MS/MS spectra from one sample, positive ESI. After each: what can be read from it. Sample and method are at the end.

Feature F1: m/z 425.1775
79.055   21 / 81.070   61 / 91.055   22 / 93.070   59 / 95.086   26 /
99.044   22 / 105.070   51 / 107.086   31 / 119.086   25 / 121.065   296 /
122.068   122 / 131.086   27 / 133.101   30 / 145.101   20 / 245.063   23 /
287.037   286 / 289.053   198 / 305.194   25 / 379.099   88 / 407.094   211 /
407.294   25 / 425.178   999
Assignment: Small ions: 145.101 C11H13+, 133.101 C10H13+, 131.086 C10H11+, 121.065 C8H9O+, 119.086 C9H11+, 107.086 C8H11+, 105.070 C8H9+, 99.044 C5H7O2+, 95.086 C7H11+, 93.070 C7H9+, 91.055 C7H7+, 81.070 C6H9+. CE 27.5.

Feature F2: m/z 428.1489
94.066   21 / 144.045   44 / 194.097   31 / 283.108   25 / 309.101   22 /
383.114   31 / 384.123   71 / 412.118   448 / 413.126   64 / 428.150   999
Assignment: Ion C26H22NO5+, likely [M+H]+ of C26H21NO5; structure open. CE 27.5.
Assigned peaks: 428.150 C26H22NO5+ (precursor) | 413.126 C25H19NO5+• | 412.118 C25H18NO5+ | 384.123 C24H18NO4+ | 194.097 C14H12N+ | 144.045 C9H6NO+ | 94.066 C6H8N+

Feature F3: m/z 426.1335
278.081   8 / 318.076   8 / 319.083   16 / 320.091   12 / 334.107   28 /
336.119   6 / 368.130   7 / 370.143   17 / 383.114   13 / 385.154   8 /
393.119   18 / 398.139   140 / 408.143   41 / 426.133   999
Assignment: Best ion formula, uncertain: C26H20NO5+. CE 27.5.
Assigned peaks: 426.133 C26H20NO5+ (precursor) | 398.139 C25H20NO4+ | 370.143 C24H20NO3+ | 368.130 C24H18NO3+ | 334.107 C20H16NO4+ | 320.091 C19H14NO4+ | 319.083 C19H13NO4+• | 318.076 C19H12NO4+ | 278.081 C17H12NO3+

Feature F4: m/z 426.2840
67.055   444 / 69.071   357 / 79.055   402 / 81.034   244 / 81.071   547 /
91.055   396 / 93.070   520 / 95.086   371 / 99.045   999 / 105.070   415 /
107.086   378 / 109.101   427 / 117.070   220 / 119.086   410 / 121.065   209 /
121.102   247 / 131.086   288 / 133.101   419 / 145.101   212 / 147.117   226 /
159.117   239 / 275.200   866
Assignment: Ion C23H40NO6+, likely [M+NH4]+ of C23H36O6; structure open. CE 27.5.
Assigned peaks: 275.200 C18H27O2+ | 159.117 C12H15+ | 147.117 C11H15+ | 145.101 C11H13+ | 133.101 C10H13+ | 131.086 C10H11+ | 121.102 C9H13+ | 121.065 C8H9O+ | 119.086 C9H11+ | 117.070 C9H9+ | 109.101 C8H13+ | 107.086 C8H11+ | 105.070 C8H9+ | 99.045 C5H7O2+ | 95.086 C7H11+ | 93.070 C7H9+ | 91.055 C7H7+ | 81.071 C6H9+ | 81.034 C5H5O+ | 79.055 C6H7+ | 69.071 C5H9+ | 67.055 C5H7+

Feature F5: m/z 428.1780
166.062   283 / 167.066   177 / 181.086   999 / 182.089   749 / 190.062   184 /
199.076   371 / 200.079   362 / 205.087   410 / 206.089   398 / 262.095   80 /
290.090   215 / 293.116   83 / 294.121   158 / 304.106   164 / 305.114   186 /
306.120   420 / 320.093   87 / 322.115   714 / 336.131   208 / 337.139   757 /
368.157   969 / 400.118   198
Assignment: Precursor loses C2H4O2 to 368.157. CE 27.5.

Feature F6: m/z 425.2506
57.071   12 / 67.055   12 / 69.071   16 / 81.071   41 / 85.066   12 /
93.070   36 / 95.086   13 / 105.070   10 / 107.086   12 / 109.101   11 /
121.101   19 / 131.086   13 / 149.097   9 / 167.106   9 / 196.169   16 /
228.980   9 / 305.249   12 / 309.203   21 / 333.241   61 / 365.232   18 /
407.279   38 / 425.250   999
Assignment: Small ions: 131.086 C10H11+, 121.101 C9H13+, 109.101 C8H13+, 107.086 C8H11+, 105.070 C8H9+, 95.086 C7H11+, 93.070 C7H9+, 81.071 C6H9+. CE 27.5.

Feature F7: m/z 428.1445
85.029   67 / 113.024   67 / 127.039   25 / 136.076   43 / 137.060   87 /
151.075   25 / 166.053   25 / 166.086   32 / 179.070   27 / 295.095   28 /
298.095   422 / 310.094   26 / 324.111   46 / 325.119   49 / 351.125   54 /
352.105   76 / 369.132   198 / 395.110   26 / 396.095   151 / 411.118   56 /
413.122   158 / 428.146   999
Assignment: Precursor loses NH3 to 411.118. Ranked ion formulas (unconfirmed): C21H22N3O7+ (score 0.79, explains 96%). If right, neutral C21H21N3O7, [M+H]+. If C21H22N3O7+: assigned ions: 411.118 C21H19N2O7+, 325.119 C18H17N2O4+, 179.070 C10H11O3+, 166.086 C9H12NO2+, 151.075 C9H11O2+, 137.060 C8H9O2+, 136.076 C8H10NO+, 127.039 C6H7O3+, 113.024 C5H5O3+, 85.029 C4H5O2+. CE 27.5.

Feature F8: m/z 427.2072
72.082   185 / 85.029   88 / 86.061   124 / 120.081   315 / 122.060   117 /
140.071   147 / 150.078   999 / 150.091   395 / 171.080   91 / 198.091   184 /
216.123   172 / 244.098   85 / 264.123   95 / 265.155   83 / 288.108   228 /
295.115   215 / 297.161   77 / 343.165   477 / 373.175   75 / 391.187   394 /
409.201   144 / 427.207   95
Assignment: Precursor loses 2 H2O to 391.187. Small ions: 150.091 C9H12NO+, 150.078 C6H8N5+, 140.071 C7H10NO2+, 122.060 C7H8NO+, 120.081 C8H10N+, 86.061 C4H8NO+, 85.029 C4H5O2+. Ranked ion formulas (unconfirmed): C19H28N6NaO4+ (score 0.26, explains 91%). CE 27.5.

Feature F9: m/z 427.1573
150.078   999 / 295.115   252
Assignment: [M+H]+ of C16H22N6O8; best candidate, uncertain: CC(O)C(NC(=O)N(C)c1ncnc2c1ncn2C1OC(CO)C(O)C1O)C(=O)O. Class: Purine nucleosides. CE 27.5.
Assigned peaks: 295.115 C11H15N6O4+ | 150.078 C6H8N5+
Structure candidates for C16H22N6O8 [M+H]+, most likely first: CC(O)C(NC(=O)N(C)c1ncnc2c1ncn2C1OC(CO)C(O)C1O)C(=O)O, p=0.67 | CN(C(=O)NC1OCC(O)C1O)c1ncnc2c1ncn2C1OC(CO)C(O)C1O, p=0.04 | CC(O)C(NC(=O)N(C)c1ncnc2c1ncn2C1(CO)OCC(O)C1O)C(=O)O, p=0.03 | other, p=0.26

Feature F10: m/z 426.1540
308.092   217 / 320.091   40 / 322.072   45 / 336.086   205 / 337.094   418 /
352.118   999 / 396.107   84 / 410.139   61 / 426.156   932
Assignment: Best ion formula, uncertain: C23H24NO7+. CE 27.5.
Assigned peaks: 426.156 C23H24NO7+ (precursor) | 396.107 C21H18NO7+ | 352.118 C20H18NO5+ | 337.094 C19H15NO5+• | 336.086 C19H14NO5+ | 322.072 C18H12NO5+ | 308.092 C18H14NO4+
Structure candidates for C23H23NO7 [M+H]+, most likely first: CCOC(=O)c1cc2c(OC)c(OC)c(OC)c3c2c(n1)-c1c-3ccc(OC)c1OC, p=0.17 | other, p=0.83

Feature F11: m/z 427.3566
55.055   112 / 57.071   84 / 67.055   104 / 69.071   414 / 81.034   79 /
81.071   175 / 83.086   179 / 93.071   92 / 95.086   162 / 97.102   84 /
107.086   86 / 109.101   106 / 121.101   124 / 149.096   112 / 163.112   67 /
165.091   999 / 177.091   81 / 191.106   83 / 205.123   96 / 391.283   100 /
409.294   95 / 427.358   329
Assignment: Ion C29H47O2+, likely [M+H]+ of C29H46O2; structure open. Class: Prenol lipids. CE 27.5.
Assigned peaks: 427.358 C29H47O2+ (precursor) | 205.123 C13H17O2+ | 191.106 C12H15O2+ | 177.091 C11H13O2+ | 165.091 C10H13O2+ | 163.112 C11H15O+ | 149.096 C10H13O+ | 121.101 C9H13+ | 109.101 C8H13+ | 107.086 C8H11+ | 97.102 C7H13+ | 95.086 C7H11+ | 93.071 C7H9+ | 83.086 C6H11+ | 81.071 C6H9+ | 81.034 C5H5O+ | 69.071 C5H9+ | 67.055 C5H7+ | 57.071 C4H9+ | 55.055 C4H7+
Structure candidates for C29H46O2 [M+H]+, most likely first: CC(C)=CCCC(C)=CCCC(C)CCCC1(C)CCc2c(C)c(O)c(C)c(C)c2O1, p=0.49 | other, p=0.51

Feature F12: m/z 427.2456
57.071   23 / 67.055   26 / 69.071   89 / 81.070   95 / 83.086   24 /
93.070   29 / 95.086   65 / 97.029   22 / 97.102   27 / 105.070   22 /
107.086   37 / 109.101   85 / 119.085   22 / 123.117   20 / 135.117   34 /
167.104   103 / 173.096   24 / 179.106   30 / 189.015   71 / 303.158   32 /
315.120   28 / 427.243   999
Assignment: Small ions: 135.117 C10H15+, 123.117 C9H15+, 119.085 C9H11+, 109.101 C8H13+, 107.086 C8H11+, 105.070 C8H9+, 97.102 C7H13+, 97.029 C5H5O2+, 95.086 C7H11+, 93.070 C7H9+, 83.086 C6H11+, 81.070 C6H9+, 69.071 C5H9+. Ranked ion formulas (unconfirmed): C24H36NaO5+ (score 0.14, explains 88%). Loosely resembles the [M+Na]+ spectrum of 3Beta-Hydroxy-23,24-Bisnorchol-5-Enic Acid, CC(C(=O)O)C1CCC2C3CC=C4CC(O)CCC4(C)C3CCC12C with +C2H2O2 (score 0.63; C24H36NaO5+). CE 27.5.

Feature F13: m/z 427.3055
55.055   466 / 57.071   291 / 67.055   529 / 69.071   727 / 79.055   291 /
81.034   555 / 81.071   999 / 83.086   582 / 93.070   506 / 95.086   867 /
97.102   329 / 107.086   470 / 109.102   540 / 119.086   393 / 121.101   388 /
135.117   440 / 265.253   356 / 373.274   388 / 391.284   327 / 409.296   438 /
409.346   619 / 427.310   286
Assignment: Best ion formula, uncertain: C24H43O6+. CE 27.5.
Assigned peaks: 427.310 C24H43O6+ (precursor) | 409.296 C24H41O5+ | 391.284 C24H39O4+ | 373.274 C24H37O3+ | 265.253 C18H33O+ | 135.117 C10H15+ | 121.101 C9H13+ | 119.086 C9H11+ | 109.102 C8H13+ | 107.086 C8H11+ | 97.102 C7H13+ | 95.086 C7H11+ | 93.070 C7H9+ | 83.086 C6H11+ | 81.071 C6H9+ | 81.034 C5H5O+ | 79.055 C6H7+ | 69.071 C5H9+ | 67.055 C5H7+ | 57.071 C4H9+ | 55.055 C4H7+

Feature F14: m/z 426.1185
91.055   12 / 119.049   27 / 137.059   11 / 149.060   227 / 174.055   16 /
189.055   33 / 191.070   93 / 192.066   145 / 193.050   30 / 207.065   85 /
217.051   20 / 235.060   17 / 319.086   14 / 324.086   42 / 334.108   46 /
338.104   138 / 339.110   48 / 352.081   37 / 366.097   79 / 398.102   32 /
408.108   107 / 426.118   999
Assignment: Ion C22H20NO8+, likely [M+H]+ of C22H19NO8; structure open. CE 27.5.
Assigned peaks: 426.118 C22H20NO8+ (precursor) | 408.108 C22H18NO7+ | 398.102 C21H18O8+• | 366.097 C20H16NO6+ | 352.081 C19H14NO6+ | 334.108 C20H16NO4+ | 324.086 C18H14NO5+ | 235.060 C12H11O5+ | 217.051 C12H9O4+ | 207.065 C11H11O4+ | 193.050 C10H9O4+ | 192.066 C10H10NO3+ | 191.070 C11H11O3+ | 189.055 C11H9O3+ | 174.055 C10H8NO2+ | 149.060 C9H9O2+ | 137.059 C8H9O2+ | 119.049 C8H7O+ | 91.055 C7H7+
Structure candidates for C22H19NO8 [M+H]+, most likely first: COc1ccc2c(c1OC)C(=O)N1CCc3cc4c(cc3C(=O)C21CC(=O)O)OCO4 (in silico), p=0.21 | other, p=0.79

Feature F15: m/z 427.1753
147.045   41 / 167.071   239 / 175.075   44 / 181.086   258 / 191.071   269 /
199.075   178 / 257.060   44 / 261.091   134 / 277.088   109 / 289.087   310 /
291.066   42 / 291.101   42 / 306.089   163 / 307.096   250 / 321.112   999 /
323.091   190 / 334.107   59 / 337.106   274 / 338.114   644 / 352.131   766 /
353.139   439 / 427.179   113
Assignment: Best ion formula, uncertain: C24H27O7+. CE 27.5.
Assigned peaks: 427.179 C24H27O7+ (precursor) | 353.139 C21H21O5+ | 352.131 C21H20O5+• | 338.114 C20H18O5+• | 337.106 C20H17O5+ | 323.091 C19H15O5+ | 321.112 C20H17O4+ | 307.096 C19H15O4+ | 306.089 C19H14O4+• | 291.101 C19H15O3+ | 261.091 C18H13O2+ | 199.075 C13H11O2+ | 191.071 C11H11O3+ | 181.086 C10H13O3+ | 175.075 C11H11O2+ | 167.071 C9H11O3+ | 147.045 C9H7O2+

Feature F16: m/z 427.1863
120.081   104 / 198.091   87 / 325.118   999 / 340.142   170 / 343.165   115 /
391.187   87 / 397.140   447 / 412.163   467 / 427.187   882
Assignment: Best ion formula, uncertain: C23H27N2O6+. CE 27.5.
Assigned peaks: 427.187 C23H27N2O6+ (precursor) | 412.163 C22H24N2O6+• | 397.140 C21H21N2O6+ | 343.165 C19H23N2O4+ | 340.142 C19H20N2O4+• | 325.118 C18H17N2O4+ | 198.091 C13H12NO+ | 120.081 C8H10N+

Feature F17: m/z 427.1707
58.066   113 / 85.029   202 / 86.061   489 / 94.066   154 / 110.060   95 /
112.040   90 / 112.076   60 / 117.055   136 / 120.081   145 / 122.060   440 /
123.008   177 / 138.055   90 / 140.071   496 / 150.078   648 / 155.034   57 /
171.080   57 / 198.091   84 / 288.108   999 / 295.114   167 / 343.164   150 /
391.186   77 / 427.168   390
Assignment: Small ions: 150.078 C6H8N5+, 140.071 C7H10NO2+, 138.055 C7H8NO2+, 122.060 C7H8NO+, 120.081 C8H10N+, 117.055 C5H9O3+, 112.076 C6H10NO+, 112.040 C5H6NO2+, 110.060 C6H8NO+, 94.066 C6H8N+, 86.061 C4H8NO+, 85.029 C4H5O2+. CE 27.5.

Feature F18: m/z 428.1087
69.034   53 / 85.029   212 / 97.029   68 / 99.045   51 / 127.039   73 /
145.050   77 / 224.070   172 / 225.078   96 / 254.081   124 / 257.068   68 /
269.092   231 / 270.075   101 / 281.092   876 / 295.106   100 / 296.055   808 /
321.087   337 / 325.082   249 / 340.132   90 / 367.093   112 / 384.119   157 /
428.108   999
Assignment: Best ion formula, uncertain: C20H18N3O8+. CE 27.5.
Assigned peaks: 428.108 C20H18N3O8+ (precursor) | 384.119 C19H18N3O6+ | 367.093 C19H15N2O6+ | 325.082 C17H13N2O5+ | 321.087 C18H13N2O4+ | 296.055 C16H10NO5+ | 281.092 C16H13N2O3+ | 270.075 C15H12NO4+ | 269.092 C15H13N2O3+ | 254.081 C15H12NO3+ | 225.078 C14H11NO2+• | 224.070 C14H10NO2+ | 145.050 C6H9O4+ | 127.039 C6H7O3+ | 99.045 C5H7O2+ | 97.029 C5H5O2+ | 85.029 C4H5O2+ | 69.034 C4H5O+

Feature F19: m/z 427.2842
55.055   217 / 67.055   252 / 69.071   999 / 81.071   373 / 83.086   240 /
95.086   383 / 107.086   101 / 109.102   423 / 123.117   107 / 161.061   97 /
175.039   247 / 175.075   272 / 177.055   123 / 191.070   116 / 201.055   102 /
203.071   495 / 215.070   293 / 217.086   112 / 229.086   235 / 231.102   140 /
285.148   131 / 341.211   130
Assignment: Best ion formula, uncertain: C27H39O4+. CE 27.5.
Assigned peaks: 341.211 C22H29O3+ | 285.148 C18H21O3+ | 231.102 C14H15O3+ | 229.086 C14H13O3+ | 217.086 C13H13O3+ | 215.070 C13H11O3+ | 203.071 C12H11O3+ | 201.055 C12H9O3+ | 191.070 C11H11O3+ | 177.055 C10H9O3+ | 175.075 C11H11O2+ | 175.039 C10H7O3+ | 161.061 C10H9O2+ | 123.117 C9H15+ | 109.102 C8H13+ | 107.086 C8H11+ | 95.086 C7H11+ | 83.086 C6H11+ | 81.071 C6H9+ | 69.071 C5H9+ | 67.055 C5H7+ | 55.055 C4H7+

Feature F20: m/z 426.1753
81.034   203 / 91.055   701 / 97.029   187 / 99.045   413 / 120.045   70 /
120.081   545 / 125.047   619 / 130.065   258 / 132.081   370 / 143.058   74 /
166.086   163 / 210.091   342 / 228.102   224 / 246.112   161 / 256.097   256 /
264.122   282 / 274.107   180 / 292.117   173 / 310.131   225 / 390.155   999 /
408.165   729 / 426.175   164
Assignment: Ion C20H28NO9+, likely [M+H]+ of C20H27NO9; structure open. Class: Carboxylic acids and derivatives. CE 27.5.
Assigned peaks: 426.175 C20H28NO9+ (precursor) | 408.165 C20H26NO8+ | 390.155 C20H24NO7+ | 292.117 C15H18NO5+ | 274.107 C15H16NO4+ | 246.112 C14H16NO3+ | 228.102 C14H14NO2+ | 210.091 C14H12NO+ | 166.086 C9H12NO2+ | 132.081 C9H10N+ | 130.065 C9H8N+ | 125.047 C6H7NO2+• | 120.081 C8H10N+ | 120.045 C7H6NO+ | 99.045 C5H7O2+ | 97.029 C5H5O2+ | 91.055 C7H7+ | 81.034 C5H5O+

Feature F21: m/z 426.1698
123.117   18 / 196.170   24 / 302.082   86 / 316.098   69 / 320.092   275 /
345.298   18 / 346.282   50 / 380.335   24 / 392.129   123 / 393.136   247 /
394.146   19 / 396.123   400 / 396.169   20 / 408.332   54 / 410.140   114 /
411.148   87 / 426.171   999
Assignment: Best ion formula, uncertain: C27H24NO4+. CE 27.5.
Assigned peaks: 426.171 C27H24NO4+ (precursor) | 411.148 C26H21NO4+• | 410.140 C26H20NO4+ | 396.123 C25H18NO4+ | 393.136 C26H19NO3+• | 392.129 C26H18NO3+ | 320.092 C19H14NO4+ | 316.098 C20H14NO3+ | 302.082 C19H12NO3+ | 123.117 C9H15+

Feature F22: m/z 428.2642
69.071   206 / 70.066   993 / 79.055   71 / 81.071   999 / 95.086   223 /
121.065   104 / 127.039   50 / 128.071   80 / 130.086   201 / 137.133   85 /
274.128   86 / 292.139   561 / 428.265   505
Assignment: Best ion formula, uncertain: C22H38NO7+. CE 27.5.
Assigned peaks: 428.265 C22H38NO7+ (precursor) | 292.139 C12H22NO7+ | 274.128 C12H20NO6+ | 137.133 C10H17+ | 130.086 C6H12NO2+ | 128.071 C6H10NO2+ | 127.039 C6H7O3+ | 121.065 C8H9O+ | 95.086 C7H11+ | 81.071 C6H9+ | 79.055 C6H7+ | 70.066 C4H8N+ | 69.071 C5H9+

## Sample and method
Study organism: Coptis chinensis
Instrument: Q Exactive
Study: Reference metabolome of Coptis chinensis, several tissues, redundant spectra removed
